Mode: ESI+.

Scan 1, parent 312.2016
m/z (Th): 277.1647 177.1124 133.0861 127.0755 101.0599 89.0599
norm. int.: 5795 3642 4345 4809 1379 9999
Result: Likely formula C13H26O7 ([M+NH4]+, ion C13H30NO7+). Confidence 0.78. tR 4.1 min.
Peak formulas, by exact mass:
m/z 89.0599 C4H9O2+
m/z 101.0599 C5H9O2+
m/z 127.0755 C7H11O2+
m/z 133.0861 C6H13O3+
m/z 177.1124 C8H17O4+
m/z 277.1647 C13H25O6+ (H2O + NH3 lost)

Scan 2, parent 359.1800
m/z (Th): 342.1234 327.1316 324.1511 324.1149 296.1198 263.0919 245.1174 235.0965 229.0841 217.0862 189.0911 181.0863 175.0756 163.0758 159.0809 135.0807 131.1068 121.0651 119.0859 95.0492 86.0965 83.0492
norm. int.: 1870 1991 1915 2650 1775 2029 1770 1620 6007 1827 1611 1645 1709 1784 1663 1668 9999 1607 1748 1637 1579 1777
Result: Low-mass fragments fit 135.0807 C9H11O+, 131.1068 C7H15O2+, 121.0651 C8H9O+, 119.0859 C9H11+, 95.0492 C6H7O+, 86.0965 C5H12N+, 83.0492 C5H7O+. Commonly read as 86.0965 (leucine or isoleucine immonium), though other structures fit. tR 4.6 min.

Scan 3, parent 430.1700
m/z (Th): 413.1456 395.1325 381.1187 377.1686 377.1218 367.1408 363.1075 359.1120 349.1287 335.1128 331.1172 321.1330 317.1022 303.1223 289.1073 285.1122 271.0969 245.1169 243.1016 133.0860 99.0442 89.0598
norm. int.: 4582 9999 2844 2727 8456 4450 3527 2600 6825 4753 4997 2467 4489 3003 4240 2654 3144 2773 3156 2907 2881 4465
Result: Composition C19H28NO10+; not identified further. Confidence 1.00. tR 3.9 min.
Peak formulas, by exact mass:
m/z 89.0598 C4H9O2+
m/z 99.0442 C5H7O2+
m/z 133.0860 C6H13O3+
m/z 245.1169 C15H17O3+
m/z 271.0969 C16H15O4+
m/z 285.1122 C17H17O4+
m/z 289.1073 C16H17O5+
m/z 303.1223 C17H19O5+
m/z 317.1022 C17H17O6+
m/z 321.1330 C17H21O6+
m/z 331.1172 C18H19O6+ (CH9NO4 lost)
m/z 335.1128 C17H19O7+ (C2H9NO3 lost)
m/z 349.1287 C18H21O7+ (CH7NO3 lost)
m/z 359.1120 C19H19O7+ (H9NO3 lost)
m/z 363.1075 C18H19O8+ (CH9NO2 lost)
m/z 377.1686 C16H27NO9+•
m/z 381.1187 C18H21O9+ (CH7NO lost)
m/z 413.1456 C19H25O10+ (NH3 lost)

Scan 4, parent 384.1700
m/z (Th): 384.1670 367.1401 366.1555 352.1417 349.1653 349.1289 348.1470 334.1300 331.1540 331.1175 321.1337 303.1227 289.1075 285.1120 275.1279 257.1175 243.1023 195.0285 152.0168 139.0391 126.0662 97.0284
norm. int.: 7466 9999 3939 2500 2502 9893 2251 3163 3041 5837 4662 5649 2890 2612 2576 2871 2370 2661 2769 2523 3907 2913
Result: Low-mass fragments fit 139.0391 C7H7O3+, 126.0662 C5H8N3O+, 97.0284 C5H5O2+. tR 4.1 min.

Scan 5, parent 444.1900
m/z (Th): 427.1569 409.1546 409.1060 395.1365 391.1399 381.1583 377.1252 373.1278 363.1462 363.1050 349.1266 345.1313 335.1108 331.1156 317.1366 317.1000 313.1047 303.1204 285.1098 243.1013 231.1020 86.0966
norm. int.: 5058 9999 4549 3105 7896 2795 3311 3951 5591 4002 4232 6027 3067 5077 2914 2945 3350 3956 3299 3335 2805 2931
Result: Low-mass fragments fit 86.0966 C5H12N+. Commonly read as 86.0966 (leucine or isoleucine immonium), though other structures fit. tR 4.2 min.

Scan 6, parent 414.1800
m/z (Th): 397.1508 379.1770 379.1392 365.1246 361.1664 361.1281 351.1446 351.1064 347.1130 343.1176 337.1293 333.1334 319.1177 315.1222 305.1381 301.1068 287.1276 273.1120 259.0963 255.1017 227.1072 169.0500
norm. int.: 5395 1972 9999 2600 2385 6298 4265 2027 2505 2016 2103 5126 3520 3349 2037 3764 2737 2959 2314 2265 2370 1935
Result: Reads as metal adduct ion. Confidence 0.74. tR 4.4 min.

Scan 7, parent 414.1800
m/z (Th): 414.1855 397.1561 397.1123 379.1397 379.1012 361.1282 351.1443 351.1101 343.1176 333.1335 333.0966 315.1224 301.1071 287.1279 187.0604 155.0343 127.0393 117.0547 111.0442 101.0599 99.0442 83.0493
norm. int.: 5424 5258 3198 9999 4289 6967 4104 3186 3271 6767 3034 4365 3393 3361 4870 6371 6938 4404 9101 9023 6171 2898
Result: Reads as metal adduct ion. A better scan would help confirm this. Confidence 0.73. tR 3.9 min.

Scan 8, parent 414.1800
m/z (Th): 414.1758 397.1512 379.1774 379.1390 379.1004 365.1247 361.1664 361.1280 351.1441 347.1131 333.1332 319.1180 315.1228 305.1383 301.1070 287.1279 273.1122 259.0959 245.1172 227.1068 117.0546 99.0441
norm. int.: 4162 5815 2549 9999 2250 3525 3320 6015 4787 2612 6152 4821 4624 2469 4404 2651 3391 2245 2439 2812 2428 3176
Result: Reads as metal adduct ion. Confidence 0.74. tR 4.5 min.

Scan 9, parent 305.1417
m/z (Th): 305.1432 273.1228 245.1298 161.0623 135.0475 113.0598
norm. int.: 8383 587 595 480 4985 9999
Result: Best ion formula, uncertain: C14H25O5S+. Confidence 0.76. tR 4.4 min.
Peak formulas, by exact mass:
m/z 113.0598 C6H9O2+
m/z 135.0475 C5H11O2S+
m/z 161.0623 C7H13O2S+
m/z 305.1432 C14H25O5S+ precursor

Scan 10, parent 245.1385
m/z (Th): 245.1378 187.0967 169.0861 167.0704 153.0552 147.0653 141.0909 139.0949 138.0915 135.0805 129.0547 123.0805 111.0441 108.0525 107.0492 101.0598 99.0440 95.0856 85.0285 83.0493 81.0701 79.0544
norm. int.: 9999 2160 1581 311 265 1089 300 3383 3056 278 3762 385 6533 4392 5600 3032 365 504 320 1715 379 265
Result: Composition C12H21O5+; not identified further. A better scan would help confirm this. Confidence 0.97. tR 4.5 min.
Peak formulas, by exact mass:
m/z 79.0544 C6H7+
m/z 81.0701 C6H9+
m/z 83.0493 C5H7O+
m/z 85.0285 C4H5O2+
m/z 95.0856 C7H11+
m/z 99.0440 C5H7O2+
m/z 101.0598 C5H9O2+
m/z 107.0492 C7H7O+
m/z 111.0441 C6H7O2+
m/z 123.0805 C8H11O+
m/z 129.0547 C6H9O3+
m/z 135.0805 C9H11O+
m/z 141.0909 C8H13O2+
m/z 147.0653 C6H11O4+ (C6H10O lost)
m/z 167.0704 C9H11O3+ (C3H10O2 lost)
m/z 169.0861 C9H13O3+ (C3H8O2 lost)
m/z 187.0967 C9H15O4+ (C3H6O lost)
m/z 245.1378 C12H21O5+ precursor

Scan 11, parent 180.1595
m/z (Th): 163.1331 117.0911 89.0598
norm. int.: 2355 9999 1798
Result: Tentatively Diethylene glycol diethyl ether, CCOCCOCCOCC (C8H18O3, [M+NH4]+). Confidence 0.54. tR 4.6 min.
Possible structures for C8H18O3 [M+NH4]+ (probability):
Diethylene glycol diethyl ether, CCOCCOCCOCC: 0.54
2,2-diethoxy-1-methoxypropane, CCOC(C)(COC)OCC: 0.11
1,1,2-triethoxyethane, CCOCC(OCC)OCC: 0.03
1,1-diethoxy-2-methoxypropane, CCOC(OCC)C(C)OC: 0.03
something else: 0.29
Peak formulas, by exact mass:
m/z 89.0598 C4H9O2+ (C4H13NO lost)
m/z 117.0911 C6H13O2+ (C2H9NO lost)
m/z 163.1331 C8H19O3+ (NH3 lost)

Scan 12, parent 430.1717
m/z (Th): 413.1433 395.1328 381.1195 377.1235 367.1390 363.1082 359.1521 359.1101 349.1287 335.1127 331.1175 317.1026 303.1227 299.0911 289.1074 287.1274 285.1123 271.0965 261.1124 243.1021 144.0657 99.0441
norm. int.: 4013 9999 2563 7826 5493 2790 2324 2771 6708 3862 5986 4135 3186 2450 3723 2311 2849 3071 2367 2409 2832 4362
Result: Composition C19H28NO10+; not identified further. Confidence 1.00. tR 4.0 min.
Peak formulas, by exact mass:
m/z 99.0441 C5H7O2+
m/z 261.1124 C15H17O4+
m/z 271.0965 C16H15O4+
m/z 285.1123 C17H17O4+
m/z 287.1274 C17H19O4+
m/z 289.1074 C16H17O5+
m/z 299.0911 C17H15O5+
m/z 303.1227 C17H19O5+
m/z 317.1026 C17H17O6+
m/z 331.1175 C18H19O6+ (CH9NO4 lost)
m/z 335.1127 C17H19O7+ (C2H9NO3 lost)
m/z 349.1287 C18H21O7+ (CH7NO3 lost)
m/z 363.1082 C18H19O8+ (CH9NO2 lost)
m/z 367.1390 C18H23O8+ (CH5NO2 lost)
m/z 377.1235 C19H21O8+ (2 H2O + NH3 lost)
m/z 381.1195 C18H21O9+ (CH7NO lost)

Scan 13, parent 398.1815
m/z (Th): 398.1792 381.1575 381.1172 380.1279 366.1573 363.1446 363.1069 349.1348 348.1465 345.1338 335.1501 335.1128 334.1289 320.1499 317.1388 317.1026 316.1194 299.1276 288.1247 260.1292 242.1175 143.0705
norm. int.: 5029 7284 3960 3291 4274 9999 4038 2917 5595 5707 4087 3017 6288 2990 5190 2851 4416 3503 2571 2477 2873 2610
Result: Best ion formula, uncertain: C19H28NO8+. This ion alone may not settle the call. Confidence 0.87. tR 4.4 min.
Peak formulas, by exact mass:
m/z 143.0705 C7H11O3+
m/z 260.1292 C15H18NO3+
m/z 299.1276 C18H19O4+ (CH9NO4 lost)
m/z 317.1026 C17H17O6+ (C2H11NO2 lost)
m/z 317.1388 C18H21O5+ (CH7NO3 lost)
m/z 320.1499 C17H22NO5+ (C2H6O3 lost)
m/z 334.1289 C17H20NO6+ (C2H8O2 lost)
m/z 335.1128 C17H19O7+ (C2H9NO lost)
m/z 335.1501 C18H23O6+ (CH5NO2 lost)
m/z 345.1338 C19H21O6+ (2 H2O + NH3 lost)
m/z 363.1446 C19H23O7+ (H2O + NH3 lost)
m/z 398.1792 C19H28NO8+ precursor

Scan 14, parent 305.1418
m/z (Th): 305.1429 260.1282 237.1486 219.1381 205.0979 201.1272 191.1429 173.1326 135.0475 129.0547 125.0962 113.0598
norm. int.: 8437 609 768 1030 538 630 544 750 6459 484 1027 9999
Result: Best ion formula, uncertain: C14H25O5S+. A better scan would help confirm this. Confidence 0.75. tR 4.2 min.
Peak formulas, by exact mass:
m/z 113.0598 C6H9O2+
m/z 125.0962 C8H13O+
m/z 129.0547 C6H9O3+
m/z 135.0475 C5H11O2S+
m/z 173.1326 C13H17+
m/z 191.1429 C13H19O+
m/z 201.1272 C14H17O+
m/z 219.1381 C14H19O2+ (H6O3S lost)
m/z 237.1486 C14H21O3+ (H4O2S lost)
m/z 305.1429 C14H25O5S+ precursor

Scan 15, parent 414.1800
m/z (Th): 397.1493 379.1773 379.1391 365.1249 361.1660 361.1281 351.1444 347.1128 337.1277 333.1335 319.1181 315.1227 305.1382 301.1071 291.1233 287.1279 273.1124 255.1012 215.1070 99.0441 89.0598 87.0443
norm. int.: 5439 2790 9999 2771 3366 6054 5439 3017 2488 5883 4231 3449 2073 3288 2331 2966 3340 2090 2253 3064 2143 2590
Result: Reads as metal adduct ion. Confidence 0.74. tR 4.7 min.

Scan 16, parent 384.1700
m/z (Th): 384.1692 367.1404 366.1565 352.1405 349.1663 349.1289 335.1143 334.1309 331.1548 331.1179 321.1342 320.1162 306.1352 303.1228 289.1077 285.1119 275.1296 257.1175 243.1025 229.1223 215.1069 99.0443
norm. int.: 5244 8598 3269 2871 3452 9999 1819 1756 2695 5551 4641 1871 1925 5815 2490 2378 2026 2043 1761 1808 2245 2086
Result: Reads as metal adduct ion. Confidence 0.78. tR 4.3 min.

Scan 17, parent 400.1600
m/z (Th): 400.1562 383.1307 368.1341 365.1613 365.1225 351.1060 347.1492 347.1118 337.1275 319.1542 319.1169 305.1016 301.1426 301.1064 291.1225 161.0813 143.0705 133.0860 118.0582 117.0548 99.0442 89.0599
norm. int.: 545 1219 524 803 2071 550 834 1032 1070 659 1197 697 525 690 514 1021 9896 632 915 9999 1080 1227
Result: Likely formula C18H22O9 ([M+NH4]+, ion C18H26NO9+). Confidence 0.87. tR 4.3 min.
Peak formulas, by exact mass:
m/z 89.0599 C4H9O2+
m/z 99.0442 C5H7O2+
m/z 117.0548 C5H9O3+
m/z 133.0860 C6H13O3+
m/z 143.0705 C7H11O3+
m/z 161.0813 C7H13O4+
m/z 291.1225 C16H19O5+
m/z 301.1064 C17H17O5+ (CH9NO4 lost)
m/z 305.1016 C16H17O6+ (C2H9NO3 lost)
m/z 337.1275 C17H21O7+ (CH5NO2 lost)
m/z 347.1118 C18H19O7+ (2 H2O + NH3 lost)
m/z 365.1225 C18H21O8+ (H2O + NH3 lost)
m/z 368.1341 C17H22NO8+ (CH4O lost)
m/z 400.1562 C18H26NO9+ precursor

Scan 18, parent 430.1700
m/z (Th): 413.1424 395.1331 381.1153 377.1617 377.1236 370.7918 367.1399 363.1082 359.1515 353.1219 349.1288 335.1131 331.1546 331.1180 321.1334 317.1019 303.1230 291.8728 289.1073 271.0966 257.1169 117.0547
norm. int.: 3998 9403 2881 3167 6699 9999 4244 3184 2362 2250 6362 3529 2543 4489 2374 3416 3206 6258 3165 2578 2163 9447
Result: Composition C19H28NO10+; not identified further. Confidence 1.00. tR 4.2 min.
Peak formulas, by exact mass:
m/z 117.0547 C5H9O3+
m/z 257.1169 C16H17O3+
m/z 271.0966 C16H15O4+
m/z 289.1073 C16H17O5+
m/z 303.1230 C17H19O5+
m/z 317.1019 C17H17O6+
m/z 321.1334 C17H21O6+
m/z 331.1180 C18H19O6+ (CH9NO4 lost)
m/z 335.1131 C17H19O7+ (C2H9NO3 lost)
m/z 349.1288 C18H21O7+ (CH7NO3 lost)
m/z 363.1082 C18H19O8+ (CH9NO2 lost)
m/z 367.1399 C18H23O8+ (CH5NO2 lost)
m/z 377.1236 C19H21O8+ (2 H2O + NH3 lost)
m/z 395.1331 C19H23O9+ (H2O + NH3 lost)

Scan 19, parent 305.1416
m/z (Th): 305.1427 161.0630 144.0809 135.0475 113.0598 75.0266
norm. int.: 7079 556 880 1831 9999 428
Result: Best ion formula, uncertain: C14H25O5S+. Confidence 0.76. tR 4.3 min.
Peak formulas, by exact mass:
m/z 75.0266 C3H7S+
m/z 113.0598 C6H9O2+
m/z 135.0475 C5H11O2S+
m/z 161.0630 C7H13O2S+
m/z 305.1427 C14H25O5S+ precursor

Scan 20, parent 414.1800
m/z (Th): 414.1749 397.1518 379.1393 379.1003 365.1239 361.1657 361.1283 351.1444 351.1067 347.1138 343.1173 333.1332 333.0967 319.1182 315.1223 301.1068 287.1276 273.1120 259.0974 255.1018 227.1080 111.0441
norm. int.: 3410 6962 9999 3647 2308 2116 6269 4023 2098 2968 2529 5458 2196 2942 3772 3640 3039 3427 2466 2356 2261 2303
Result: Reads as metal adduct ion. Confidence 0.74. tR 4.2 min.

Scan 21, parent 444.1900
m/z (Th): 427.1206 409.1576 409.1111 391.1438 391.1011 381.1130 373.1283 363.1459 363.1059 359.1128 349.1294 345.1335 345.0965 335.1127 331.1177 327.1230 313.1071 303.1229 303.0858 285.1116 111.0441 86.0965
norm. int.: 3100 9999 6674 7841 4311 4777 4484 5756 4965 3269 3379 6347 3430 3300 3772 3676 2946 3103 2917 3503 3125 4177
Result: Low-mass fragments fit 111.0441 C6H7O2+, 86.0965 C5H12N+. Commonly read as 86.0965 (leucine or isoleucine immonium), though other structures fit. tR 3.8 min.

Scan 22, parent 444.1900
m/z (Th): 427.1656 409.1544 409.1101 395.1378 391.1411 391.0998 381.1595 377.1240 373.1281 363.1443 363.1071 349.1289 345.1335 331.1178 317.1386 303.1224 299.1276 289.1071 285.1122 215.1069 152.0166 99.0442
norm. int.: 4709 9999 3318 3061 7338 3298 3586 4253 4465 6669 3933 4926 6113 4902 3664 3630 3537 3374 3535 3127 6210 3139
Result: Low-mass fragments fit 99.0442 C5H7O2+. tR 4.1 min.

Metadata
Source given for the study: environmental samples
Mass spectrometer: Q Exactive
Study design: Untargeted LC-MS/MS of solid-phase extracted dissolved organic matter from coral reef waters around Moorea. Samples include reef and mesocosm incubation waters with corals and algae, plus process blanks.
Setting: coral reef, Moorea
Extract: solid-phase extraction (PPL)
Material: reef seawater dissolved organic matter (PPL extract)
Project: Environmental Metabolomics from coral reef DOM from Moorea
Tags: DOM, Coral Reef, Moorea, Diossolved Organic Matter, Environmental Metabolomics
